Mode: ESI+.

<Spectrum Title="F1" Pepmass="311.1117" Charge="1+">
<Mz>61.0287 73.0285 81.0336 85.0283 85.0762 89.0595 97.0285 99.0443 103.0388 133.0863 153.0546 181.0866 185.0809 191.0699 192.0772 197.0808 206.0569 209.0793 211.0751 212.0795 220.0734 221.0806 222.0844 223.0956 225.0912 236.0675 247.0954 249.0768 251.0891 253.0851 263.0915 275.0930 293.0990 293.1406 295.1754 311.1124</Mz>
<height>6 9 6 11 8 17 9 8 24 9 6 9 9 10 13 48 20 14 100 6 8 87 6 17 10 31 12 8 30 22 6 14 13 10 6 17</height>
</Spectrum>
Ion formula probably C15H19O7+. Estimated probability 0.78. Retention 2.3 min.
Fragment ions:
  311.1124 = C15H19O7+ precursor
  263.0915 = C14H15O5+
  247.0954 = C14H15O4+
  236.0675 = C12H12O5+•
  223.0956 = C12H15O4+
  221.0806 = C12H13O4+
  211.0751 = C14H11O2+
  206.0569 = C11H10O4+•
  197.0808 = C10H13O4+
  192.0772 = C11H12O3+•
  191.0699 = C11H11O3+
  185.0809 = C9H13O4+
  181.0866 = C10H13O3+
  153.0546 = C8H9O3+
  133.0863 = C6H13O3+
  103.0388 = C4H7O3+
  99.0443 = C5H7O2+
  97.0285 = C5H5O2+
  89.0595 = C4H9O2+
  85.0283 = C4H5O2+
  81.0336 = C5H5O+
  73.0285 = C3H5O2+
  61.0287 = C2H5O2+

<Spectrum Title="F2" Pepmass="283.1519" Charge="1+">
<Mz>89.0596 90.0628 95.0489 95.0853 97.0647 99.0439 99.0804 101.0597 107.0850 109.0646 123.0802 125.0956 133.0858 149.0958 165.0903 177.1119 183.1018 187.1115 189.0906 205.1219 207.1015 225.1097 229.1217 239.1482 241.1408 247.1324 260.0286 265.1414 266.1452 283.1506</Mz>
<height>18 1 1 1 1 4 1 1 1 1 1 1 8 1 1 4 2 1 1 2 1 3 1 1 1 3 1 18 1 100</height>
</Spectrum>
Likely formula C13H24O5 ([M+Na]+, ion C13H24NaO5+). A better scan would help confirm this. Estimated probability 0.71. Retention 2.5 min.
Fragment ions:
  283.1506 = C13H24NaO5+ precursor
  265.1414 = C13H22NaO4+
  241.1408 = C11H22NaO4+
  225.1097 = C10H18NaO4+
  205.1219 = C13H17O2+
  187.1115 = C13H15O+
  183.1018 = C10H15O3+
  177.1119 = C8H17O4+
  165.0903 = C10H13O2+
  149.0958 = C10H13O+
  133.0858 = C6H13O3+
  125.0956 = C8H13O+
  123.0802 = C8H11O+
  109.0646 = C7H9O+
  107.0850 = C8H11+
  101.0597 = C5H9O2+
  99.0804 = C6H11O+
  99.0439 = C5H7O2+
  97.0647 = C6H9O+
  95.0853 = C7H11+
  95.0489 = C6H7O+
  89.0596 = C4H9O2+

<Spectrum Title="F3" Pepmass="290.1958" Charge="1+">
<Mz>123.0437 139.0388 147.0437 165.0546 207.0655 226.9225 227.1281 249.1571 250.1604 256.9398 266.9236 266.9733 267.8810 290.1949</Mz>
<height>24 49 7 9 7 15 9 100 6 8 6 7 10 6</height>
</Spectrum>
Ion formula probably C14H28NO5+. A better scan would help confirm this. Estimated probability 0.72. Retention 2.2 min.
Fragment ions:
  290.1949 = C14H28NO5+ precursor
  227.1281 = C12H19O4+
  147.0437 = C9H7O2+
  139.0388 = C7H7O3+
  123.0437 = C7H7O2+

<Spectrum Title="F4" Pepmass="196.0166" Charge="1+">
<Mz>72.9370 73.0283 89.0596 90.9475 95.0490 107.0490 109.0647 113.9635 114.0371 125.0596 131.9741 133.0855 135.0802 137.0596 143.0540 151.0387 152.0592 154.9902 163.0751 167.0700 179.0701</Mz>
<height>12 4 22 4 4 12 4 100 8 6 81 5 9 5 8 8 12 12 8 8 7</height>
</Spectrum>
Probably not a sample metabolite as such: iron adduct ion, FeC6H10N3O+. Estimated probability 0.73. Retention 2.4 min.

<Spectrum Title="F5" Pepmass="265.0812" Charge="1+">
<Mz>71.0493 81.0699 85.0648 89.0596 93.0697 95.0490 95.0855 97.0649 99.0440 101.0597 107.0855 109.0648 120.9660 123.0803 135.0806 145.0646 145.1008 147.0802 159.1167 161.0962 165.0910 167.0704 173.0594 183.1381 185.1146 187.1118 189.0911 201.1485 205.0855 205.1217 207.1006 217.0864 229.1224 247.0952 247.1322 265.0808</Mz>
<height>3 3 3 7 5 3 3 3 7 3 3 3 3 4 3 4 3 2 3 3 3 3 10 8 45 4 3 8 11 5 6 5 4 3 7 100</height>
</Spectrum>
Tentatively 2-(2-butoxyethoxy)ethyl dihydrogen phosphate, CCCCOCCOCCOP(=O)(O)O (C8H19O6P, [M+Na]+). This ion alone may not settle the call. Estimated probability 0.55. Retention 2.4 min.
Fragment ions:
  265.0808 = C8H19NaO6P+ precursor
  185.1146 = C8H18NaO3+
  123.0803 = C8H11O+
  109.0648 = C7H9O+
  107.0855 = C8H11+
  101.0597 = C5H9O2+
  99.0440 = C5H7O2+
  97.0649 = C6H9O+
  95.0855 = C7H11+
  95.0490 = C6H7O+
  93.0697 = C7H9+
  89.0596 = C4H9O2+
  85.0648 = C5H9O+
  81.0699 = C6H9+
  71.0493 = C4H7O+

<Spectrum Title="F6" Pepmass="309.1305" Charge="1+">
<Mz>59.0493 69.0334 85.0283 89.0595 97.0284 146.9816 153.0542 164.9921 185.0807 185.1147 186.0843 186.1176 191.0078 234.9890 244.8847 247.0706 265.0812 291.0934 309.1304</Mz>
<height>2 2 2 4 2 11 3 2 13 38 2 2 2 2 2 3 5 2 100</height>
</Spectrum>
Ion formula probably C14H22NaO6+. Estimated probability 0.63. Retention 2.4 min.
Fragment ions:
  309.1304 = C14H22NaO6+ precursor
  185.1147 = C8H18NaO3+
  185.0807 = C9H13O4+
  153.0542 = C8H9O3+
  97.0284 = C5H5O2+
  89.0595 = C4H9O2+
  85.0283 = C4H5O2+
  69.0334 = C4H5O+
  59.0493 = C3H7O+

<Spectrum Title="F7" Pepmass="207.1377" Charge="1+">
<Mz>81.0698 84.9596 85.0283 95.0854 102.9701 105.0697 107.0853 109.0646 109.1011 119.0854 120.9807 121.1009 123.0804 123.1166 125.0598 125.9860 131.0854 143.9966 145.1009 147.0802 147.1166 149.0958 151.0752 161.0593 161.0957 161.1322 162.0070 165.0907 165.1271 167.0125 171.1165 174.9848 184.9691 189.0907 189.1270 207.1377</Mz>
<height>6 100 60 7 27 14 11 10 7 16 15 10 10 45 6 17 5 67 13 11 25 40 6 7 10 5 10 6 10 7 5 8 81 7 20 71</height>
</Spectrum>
The ion is C13H19O2+. Retention 2.4 min.

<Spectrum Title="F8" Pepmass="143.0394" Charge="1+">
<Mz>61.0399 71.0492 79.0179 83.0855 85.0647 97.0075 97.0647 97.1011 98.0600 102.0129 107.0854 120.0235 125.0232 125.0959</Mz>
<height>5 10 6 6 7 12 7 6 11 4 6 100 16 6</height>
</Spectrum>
Small ions: 98.0600 C5H8NO+, 97.0647 C6H9O+, 71.0492 C4H7O+. Formula: undetermined. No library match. Retention 2.4 min.

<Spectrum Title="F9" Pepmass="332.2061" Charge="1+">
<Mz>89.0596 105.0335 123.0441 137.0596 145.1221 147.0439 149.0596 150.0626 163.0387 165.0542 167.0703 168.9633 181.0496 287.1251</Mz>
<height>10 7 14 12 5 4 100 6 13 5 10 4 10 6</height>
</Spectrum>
Ion formula probably C16H30NO6+. A better scan would help confirm this. Estimated probability 0.78. Retention 2.4 min.
Fragment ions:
  181.0496 = C9H9O4+
  167.0703 = C9H11O3+
  165.0542 = C9H9O3+
  163.0387 = C9H7O3+
  149.0596 = C9H9O2+
  147.0439 = C9H7O2+
  145.1221 = C8H17O2+
  137.0596 = C8H9O2+
  123.0441 = C7H7O2+
  105.0335 = C7H5O+
  89.0596 = C4H9O2+

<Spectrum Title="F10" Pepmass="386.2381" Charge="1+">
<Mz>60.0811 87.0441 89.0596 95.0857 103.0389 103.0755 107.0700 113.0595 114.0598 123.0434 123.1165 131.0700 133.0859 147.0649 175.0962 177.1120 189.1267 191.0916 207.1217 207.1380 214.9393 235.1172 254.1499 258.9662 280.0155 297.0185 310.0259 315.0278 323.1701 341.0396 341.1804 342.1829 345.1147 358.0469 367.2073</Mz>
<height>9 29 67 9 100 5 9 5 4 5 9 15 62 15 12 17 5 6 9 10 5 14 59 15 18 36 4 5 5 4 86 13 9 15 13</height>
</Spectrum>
Likely formula C16H32O9 ([M+NH4]+, ion C16H36NO9+). Estimated probability 0.85. Retention 2.4 min.
Structure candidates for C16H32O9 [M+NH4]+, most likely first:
  CCOC(=O)COCCOCCOCCOCCOCCOCCO, p=15%
  not listed, p=85%
Fragment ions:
  341.1804 = C14H29O9+
  323.1701 = C14H27O8+
  207.1380 = C13H19O2+
  207.1217 = C9H19O5+
  191.0916 = C8H15O5+
  189.1267 = C13H17O+
  177.1120 = C8H17O4+
  175.0962 = C8H15O4+
  147.0649 = C6H11O4+
  133.0859 = C6H13O3+
  131.0700 = C6H11O3+
  123.1165 = C9H15+
  123.0434 = C7H7O2+
  113.0595 = C6H9O2+
  107.0700 = C4H11O3+
  103.0755 = C5H11O2+
  103.0389 = C4H7O3+
  95.0857 = C7H11+
  89.0596 = C4H9O2+
  87.0441 = C4H7O2+

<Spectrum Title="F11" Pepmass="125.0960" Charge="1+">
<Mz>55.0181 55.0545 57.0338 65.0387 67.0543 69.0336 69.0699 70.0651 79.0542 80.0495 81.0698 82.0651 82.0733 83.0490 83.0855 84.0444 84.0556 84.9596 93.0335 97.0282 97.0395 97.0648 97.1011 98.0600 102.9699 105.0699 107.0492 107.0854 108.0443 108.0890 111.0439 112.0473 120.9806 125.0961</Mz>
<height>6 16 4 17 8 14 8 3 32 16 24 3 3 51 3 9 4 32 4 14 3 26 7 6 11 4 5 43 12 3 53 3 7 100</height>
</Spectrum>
The ion is C8H13O+. Estimated probability 1.00. Retention 2.3 min.
Fragment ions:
  125.0961 = C8H13O+ precursor
  107.0854 = C8H11+
  97.1011 = C7H13+
  97.0648 = C6H9O+
  83.0855 = C6H11+
  83.0490 = C5H7O+
  81.0698 = C6H9+
  79.0542 = C6H7+
  69.0699 = C5H9+
  69.0336 = C4H5O+
  67.0543 = C5H7+
  65.0387 = C5H5+
  57.0338 = C3H5O+
  55.0545 = C4H7+
  55.0181 = C3H3O+

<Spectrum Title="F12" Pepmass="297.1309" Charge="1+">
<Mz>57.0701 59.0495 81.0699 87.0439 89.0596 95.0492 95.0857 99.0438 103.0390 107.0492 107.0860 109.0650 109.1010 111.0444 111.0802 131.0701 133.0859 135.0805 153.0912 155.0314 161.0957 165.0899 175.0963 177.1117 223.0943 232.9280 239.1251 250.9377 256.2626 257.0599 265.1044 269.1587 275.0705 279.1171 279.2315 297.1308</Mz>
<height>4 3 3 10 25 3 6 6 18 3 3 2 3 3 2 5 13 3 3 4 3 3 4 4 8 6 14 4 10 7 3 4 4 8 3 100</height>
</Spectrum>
Ion formula probably C13H22NaO6+. This ion alone may not settle the call. Estimated probability 0.59. Retention 2.5 min.
Fragment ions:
  297.1308 = C13H22NaO6+ precursor
  265.1044 = C12H18NaO5+
  239.1251 = C11H20NaO4+
  223.0943 = C10H16NaO4+
  177.1117 = C8H17O4+
  175.0963 = C8H15O4+
  165.0899 = C10H13O2+
  161.0957 = C11H13O+
  155.0314 = C5H8NaO4+
  153.0912 = C9H13O2+
  135.0805 = C9H11O+
  133.0859 = C6H13O3+
  131.0701 = C6H11O3+
  111.0802 = C7H11O+
  111.0444 = C6H7O2+
  109.1010 = C8H13+
  109.0650 = C7H9O+
  107.0860 = C8H11+
  107.0492 = C7H7O+
  103.0390 = C4H7O3+
  99.0438 = C5H7O2+
  95.0857 = C7H11+
  95.0492 = C6H7O+
  89.0596 = C4H9O2+
  87.0439 = C4H7O2+
  81.0699 = C6H9+
  59.0495 = C3H7O+
  57.0701 = C4H9+

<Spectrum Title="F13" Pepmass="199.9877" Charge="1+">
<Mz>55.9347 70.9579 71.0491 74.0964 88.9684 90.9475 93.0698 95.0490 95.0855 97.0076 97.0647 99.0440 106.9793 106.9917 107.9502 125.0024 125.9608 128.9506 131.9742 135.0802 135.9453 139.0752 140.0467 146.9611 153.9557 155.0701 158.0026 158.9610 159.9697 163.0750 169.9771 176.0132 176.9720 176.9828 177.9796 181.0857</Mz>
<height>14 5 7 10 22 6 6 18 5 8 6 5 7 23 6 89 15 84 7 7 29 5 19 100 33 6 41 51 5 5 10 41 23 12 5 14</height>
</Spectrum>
Probably not a sample metabolite as such: iron adduct ion, FeC5H8N2O3+. Estimated probability 0.95. Retention 2.3 min.

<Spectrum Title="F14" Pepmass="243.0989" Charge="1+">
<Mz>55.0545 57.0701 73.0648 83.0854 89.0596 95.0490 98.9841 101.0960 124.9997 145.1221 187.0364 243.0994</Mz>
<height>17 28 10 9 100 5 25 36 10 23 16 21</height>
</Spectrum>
Likely 2-(2-butoxyethoxy)ethyl dihydrogen phosphate, CCCCOCCOCCOP(=O)(O)O (C8H19O6P, [M+H]+). Estimated probability 0.72. Retention 2.3 min.
Structure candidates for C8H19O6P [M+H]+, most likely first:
  2-(2-butoxyethoxy)ethyl dihydrogen phosphate, CCCCOCCOCCOP(=O)(O)O, p=72%
  not listed, p=28%
Fragment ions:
  243.0994 = C8H20O6P+ precursor
  187.0364 = C4H12O6P+
  145.1221 = C8H17O2+
  124.9997 = C2H6O4P+
  101.0960 = C6H13O+
  98.9841 = H4O4P+
  95.0490 = C6H7O+
  89.0596 = C4H9O2+
  83.0854 = C6H11+
  73.0648 = C4H9O+
  57.0701 = C4H9+
  55.0545 = C4H7+

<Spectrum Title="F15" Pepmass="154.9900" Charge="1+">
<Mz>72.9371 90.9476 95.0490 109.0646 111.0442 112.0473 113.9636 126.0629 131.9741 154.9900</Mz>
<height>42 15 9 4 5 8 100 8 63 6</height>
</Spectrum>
Reads as inorganic or metal-containing ion. Estimated probability 0.80. Retention 2.3 min.

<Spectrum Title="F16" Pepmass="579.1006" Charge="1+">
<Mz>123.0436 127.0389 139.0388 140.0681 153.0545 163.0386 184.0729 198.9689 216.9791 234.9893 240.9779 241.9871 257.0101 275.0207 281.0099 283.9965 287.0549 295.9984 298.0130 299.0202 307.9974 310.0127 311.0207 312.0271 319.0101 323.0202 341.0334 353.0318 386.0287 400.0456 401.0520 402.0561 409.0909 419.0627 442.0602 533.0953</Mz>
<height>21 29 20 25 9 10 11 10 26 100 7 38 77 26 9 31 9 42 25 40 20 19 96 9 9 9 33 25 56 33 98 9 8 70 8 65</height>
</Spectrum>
Neutral losses: CH2O2 to 533.0953. Small ions: 153.0545 C8H9O3+, 139.0388 C7H7O3+, 127.0389 C6H7O3+, 123.0436 C7H7O2+. Formula: undetermined. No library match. Retention 2.3 min.

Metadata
Source given for the study: built environment
Acquired on: Q Exactive
Surface location: floor_addIfOfficeOrLab
Method: C18 positive ESI Q Exactive Plus
Extract: 50% ethanol
Setting: office building
Material: cloth surface swab
Dataset: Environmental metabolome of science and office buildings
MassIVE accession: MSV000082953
